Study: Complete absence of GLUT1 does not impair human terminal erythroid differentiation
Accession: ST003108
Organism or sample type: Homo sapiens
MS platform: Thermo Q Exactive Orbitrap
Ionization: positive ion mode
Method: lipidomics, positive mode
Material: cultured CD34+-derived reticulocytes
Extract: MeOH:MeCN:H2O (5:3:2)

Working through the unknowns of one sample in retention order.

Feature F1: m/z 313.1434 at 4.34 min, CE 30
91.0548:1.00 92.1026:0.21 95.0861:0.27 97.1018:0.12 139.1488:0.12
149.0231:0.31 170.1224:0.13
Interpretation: Likely Benzyl butyl phthalate, CCCCOC(=O)c1ccccc1C(=O)OCc1ccccc1 or a close isomer (C19H20O4, [M+H]+). Class: Benzene and substituted derivatives. Estimated probability 0.90. The spectrum may be mixed.
Structure candidates for C19H20O4 [M+H]+, most likely first: Benzyl butyl phthalate, CCCCOC(=O)c1ccccc1C(=O)OCc1ccccc1, p=0.90; something else, p=0.10
Peaks: 91.0548: C7H7+; 95.0861: C7H11+; 97.1018: C7H13+; 149.0231: C8H5O3+ loss of C11H16O

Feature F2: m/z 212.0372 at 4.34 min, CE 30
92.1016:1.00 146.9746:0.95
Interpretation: Probably not a sample metabolite as such: iron adduct ion, FeC8H14NO2+. A better scan would help confirm this. Estimated probability 0.70.

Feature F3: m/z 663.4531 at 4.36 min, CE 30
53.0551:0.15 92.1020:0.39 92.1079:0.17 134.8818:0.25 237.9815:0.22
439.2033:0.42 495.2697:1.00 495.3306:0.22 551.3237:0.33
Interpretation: [M+H]+ of C42H63O4P; best candidate, uncertain: Tris(2,4-di-tert-butylphenyl)phosphate, CC(C)(C)c1ccc(OP(=O)(Oc2ccc(C(C)(C)C)cc2C(C)(C)C)Oc2ccc(C(C)(C)C)cc2C(C)(C)C)c(C(C)(C)C)c1.

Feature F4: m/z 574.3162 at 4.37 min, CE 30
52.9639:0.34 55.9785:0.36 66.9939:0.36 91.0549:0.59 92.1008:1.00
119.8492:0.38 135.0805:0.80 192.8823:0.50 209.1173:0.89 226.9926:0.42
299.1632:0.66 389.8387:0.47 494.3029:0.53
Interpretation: Ion formula C35H44NO6+; adduct and structure open. A better scan would help confirm this. Much of the strong signal is not assigned to this ion.

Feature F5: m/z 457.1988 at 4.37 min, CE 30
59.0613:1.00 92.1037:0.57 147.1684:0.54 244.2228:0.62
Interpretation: Ion formula C24H34KO6+; adduct and structure open. Another ion of the same compound would help confirm this. Much of the strong signal is not assigned to this ion.

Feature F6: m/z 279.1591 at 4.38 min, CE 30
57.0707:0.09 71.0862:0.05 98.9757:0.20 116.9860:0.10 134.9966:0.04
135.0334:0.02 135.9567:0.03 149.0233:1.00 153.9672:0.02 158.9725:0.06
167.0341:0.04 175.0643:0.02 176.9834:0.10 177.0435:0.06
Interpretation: [M+H]+ of C16H22O4; best candidate, uncertain: MEHP, CCCCC(CC)COC(=O)c1ccccc1C(=O)O. Class: Benzene and substituted derivatives. Estimated probability 0.55.
Structure candidates for C16H22O4 [M+H]+, most likely first: MEHP, CCCCC(CC)COC(=O)c1ccccc1C(=O)O, p=0.55; Dibutyl phthalate, CCCCOC(=O)c1ccccc1C(=O)OCCCC, p=0.08; Octyl hydrogen phthalate, CCCCCCCCOC(=O)c1ccccc1C(=O)O, p=0.06; Diisobutyl phthalate, CC(C)COC(=O)c1ccccc1C(=O)OCC(C)C, p=0.04; something else, p=0.27
Peaks: 57.0707: C4H9+; 71.0862: C5H11+; 149.0233: C8H5O3+ loss of C8H18O

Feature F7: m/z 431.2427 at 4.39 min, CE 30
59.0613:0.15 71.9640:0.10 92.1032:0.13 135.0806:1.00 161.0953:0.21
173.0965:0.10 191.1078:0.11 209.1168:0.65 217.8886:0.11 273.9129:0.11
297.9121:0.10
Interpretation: Best ion formula, uncertain: C25H35O6+. A better scan would help confirm this.

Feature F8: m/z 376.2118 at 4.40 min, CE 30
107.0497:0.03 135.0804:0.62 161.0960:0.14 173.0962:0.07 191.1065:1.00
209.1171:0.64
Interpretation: [M+NH4]+ of C21H26O5, probably Bisphenol A (2,3-dihydroxypropyl) glycidyl ether, CC(C)(c1ccc(OCC(O)CO)cc1)c1ccc(OCC2CO2)cc1. Class: Benzene and substituted derivatives. Estimated probability 0.88.
Structure candidates for C21H26O5 [M+NH4]+, most likely first: Bisphenol A (2,3-dihydroxypropyl) glycidyl ether, CC(C)(c1ccc(OCC(O)CO)cc1)c1ccc(OCC2CO2)cc1, p=0.88; something else, p=0.12
Peaks: 135.0804: C9H11O+; 161.0960: C11H13O+; 173.0962: C12H13O+; 191.1065: C12H15O2+ (*C(C)(C)c1ccc(OCC2CO2)cc1); 209.1171: C12H17O3+ (*C(C)(C)c1ccc(OCC(O)CO)cc1)

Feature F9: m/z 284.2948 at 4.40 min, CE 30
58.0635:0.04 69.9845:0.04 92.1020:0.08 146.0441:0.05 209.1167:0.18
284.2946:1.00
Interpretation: Ion formula C18H38NO+; adduct and structure open.

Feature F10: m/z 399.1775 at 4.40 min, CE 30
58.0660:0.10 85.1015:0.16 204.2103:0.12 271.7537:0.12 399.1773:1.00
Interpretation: Ion formula C21H28NaO6+; adduct and structure open. Another ion of the same compound would help confirm this.

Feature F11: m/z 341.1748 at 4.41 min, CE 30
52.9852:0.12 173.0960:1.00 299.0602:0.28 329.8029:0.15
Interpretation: [M+H]+ of C21H24O4, probably Bisphenol A diglycidyl ether, CC(C)(c1ccc(OCC2CO2)cc1)c1ccc(OCC2CO2)cc1. A better scan would help confirm this. Estimated probability 0.79. The spectrum may be mixed.
Structure candidates, most likely first: Bisphenol A diglycidyl ether, CC(C)(c1ccc(OCC2CO2)cc1)c1ccc(OCC2CO2)cc1 as [M+H]+, p=0.79; Bisphenol A (2,3-dihydroxypropyl) glycidyl ether, CC(C)(c1ccc(OCC(O)CO)cc1)c1ccc(OCC2CO2)cc1 as [M+H-H2O]+, p=0.03; something else, p=0.18
Peaks: 173.0960: C12H13O+ loss of C9H12O3

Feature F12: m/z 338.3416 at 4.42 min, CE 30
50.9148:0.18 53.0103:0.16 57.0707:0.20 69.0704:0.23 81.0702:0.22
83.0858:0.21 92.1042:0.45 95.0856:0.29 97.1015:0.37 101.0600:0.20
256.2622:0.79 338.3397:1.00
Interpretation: Formula: undetermined. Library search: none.

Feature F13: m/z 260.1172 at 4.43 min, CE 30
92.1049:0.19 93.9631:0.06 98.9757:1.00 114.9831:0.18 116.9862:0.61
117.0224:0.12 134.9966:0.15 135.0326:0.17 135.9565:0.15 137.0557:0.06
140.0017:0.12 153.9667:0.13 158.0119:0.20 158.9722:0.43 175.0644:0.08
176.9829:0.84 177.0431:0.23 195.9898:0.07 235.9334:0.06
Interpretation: Probably not a sample metabolite as such: calcium adduct ion, CaC10H22NO4+. Estimated probability 0.93. The spectrum may be mixed.

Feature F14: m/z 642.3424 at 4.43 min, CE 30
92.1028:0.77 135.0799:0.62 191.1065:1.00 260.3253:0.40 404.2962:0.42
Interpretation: Best ion formula, uncertain: C39H48NO7+. Estimated probability 0.81.
Peaks: 135.0799: C9H11O+; 191.1065: C12H15O2+; 404.2962: C28H38NO+

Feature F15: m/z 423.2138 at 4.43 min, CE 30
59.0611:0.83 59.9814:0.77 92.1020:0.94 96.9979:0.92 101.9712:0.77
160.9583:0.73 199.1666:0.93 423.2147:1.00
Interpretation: Ion formula C24H32NaO5+; adduct and structure open. Another ion of the same compound would help confirm this. Much of the strong signal is not assigned to this ion. The spectrum may be mixed.
